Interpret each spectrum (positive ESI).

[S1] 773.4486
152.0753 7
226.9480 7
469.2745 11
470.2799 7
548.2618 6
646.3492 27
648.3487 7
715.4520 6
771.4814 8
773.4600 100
C42H62N4NaO8+; most likely C42H62N4O8 as [M+Na]+. No structure assigned. A better scan would help confirm this. RT = 423 s.
Candidates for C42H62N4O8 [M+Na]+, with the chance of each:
  C#CCCCC1OC(=O)C(C(C)CC)N(C)C(=O)C2CCCN2C(=O)C(Cc2ccccc2)OC(=O)C(C(C)CC)N(C)C(=O)C(C(C)C)NC(=O)C1C (in silico) 0.16
  none of these 0.84

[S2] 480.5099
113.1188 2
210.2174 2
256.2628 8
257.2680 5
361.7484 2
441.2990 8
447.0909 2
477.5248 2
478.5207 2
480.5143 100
Tentative composition C32H66NO+. A better scan would help confirm this. RT = 723 s

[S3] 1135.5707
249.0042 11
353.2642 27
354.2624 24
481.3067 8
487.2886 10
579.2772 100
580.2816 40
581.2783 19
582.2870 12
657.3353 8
Tentative composition C50H96NaO22S2+. Another ion of the same compound would help confirm this. Much of the strong signal is not assigned to this ion. RT = 299 s

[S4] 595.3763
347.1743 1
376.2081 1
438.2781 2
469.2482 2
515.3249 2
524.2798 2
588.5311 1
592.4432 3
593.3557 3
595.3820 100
Tentative composition C31H56NaO9+. Another ion of the same compound would help confirm this. RT = 374 s

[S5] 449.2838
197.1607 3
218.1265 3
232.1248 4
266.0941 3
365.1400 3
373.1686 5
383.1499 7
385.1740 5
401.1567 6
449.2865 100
Tentative composition C24H42NaO6+. Another ion of the same compound would help confirm this. RT = 371 s

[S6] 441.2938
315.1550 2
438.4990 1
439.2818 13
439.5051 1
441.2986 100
Tentative composition C26H42NaO4+. A better scan would help confirm this. RT = 631 s

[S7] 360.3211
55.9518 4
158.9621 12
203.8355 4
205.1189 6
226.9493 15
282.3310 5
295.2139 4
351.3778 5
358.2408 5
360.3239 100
Composition C22H43NNaO+; not identified further. Another ion of the same compound would help confirm this. RT = 615 s

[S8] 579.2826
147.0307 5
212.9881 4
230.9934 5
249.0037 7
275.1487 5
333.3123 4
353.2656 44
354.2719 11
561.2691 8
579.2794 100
A weak lead: SQMG 16:0, C25H48O11S, [M+Na]+. RT = 292 s.
Peak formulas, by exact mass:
  579.2794 C25H48NaO11S+ precursor
  561.2691 C25H46NaO10S+ loss of H2O
  212.9881 C4H5O10+

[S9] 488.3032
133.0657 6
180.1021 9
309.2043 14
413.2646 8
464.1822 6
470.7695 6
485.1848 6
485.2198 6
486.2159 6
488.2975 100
Tentative composition C26H43NNaO6+. A better scan would help confirm this. RT = 184 s.
Peak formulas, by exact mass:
  488.2975 C26H43NNaO6+ precursor
  413.2646 C24H38NaO4+ loss of C2H5NO2
  180.1021 C10H14NO2+
  133.0657 C9H9O+

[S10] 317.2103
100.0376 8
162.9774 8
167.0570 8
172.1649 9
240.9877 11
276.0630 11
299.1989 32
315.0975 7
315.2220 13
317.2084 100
Tentative composition C20H29O3+. A better scan would help confirm this. RT = 285 s

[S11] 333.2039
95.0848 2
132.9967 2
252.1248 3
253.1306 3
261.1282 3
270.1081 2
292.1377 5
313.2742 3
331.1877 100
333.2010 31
Tentative composition C18H30NaO4+. Another ion of the same compound would help confirm this. RT = 273 s

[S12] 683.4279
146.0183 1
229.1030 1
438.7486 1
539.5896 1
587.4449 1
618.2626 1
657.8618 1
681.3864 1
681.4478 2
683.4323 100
Tentative composition C35H64NaO11+. Another ion of the same compound would help confirm this. RT = 373 s

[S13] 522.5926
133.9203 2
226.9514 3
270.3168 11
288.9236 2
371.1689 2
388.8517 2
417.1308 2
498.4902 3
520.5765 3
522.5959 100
Tentative composition C36H76N+. A better scan would help confirm this. RT = 61 s

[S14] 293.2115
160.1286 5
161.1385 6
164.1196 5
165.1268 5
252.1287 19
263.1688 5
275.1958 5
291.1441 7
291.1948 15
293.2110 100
Tentative composition C18H29O3+. A better scan would help confirm this. RT = 300 s

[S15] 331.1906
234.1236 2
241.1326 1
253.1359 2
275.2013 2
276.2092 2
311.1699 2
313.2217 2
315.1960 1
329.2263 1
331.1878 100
Tentative composition C20H27O4+. A better scan would help confirm this. RT = 245 s

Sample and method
Organism or sample type: Cyanobacteria
MS platform: maXis
Preparation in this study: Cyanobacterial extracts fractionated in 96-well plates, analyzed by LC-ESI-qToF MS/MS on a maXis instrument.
Method: LC-ESI-qToF MS/MS, maXis
Dataset: Cyanobacteria
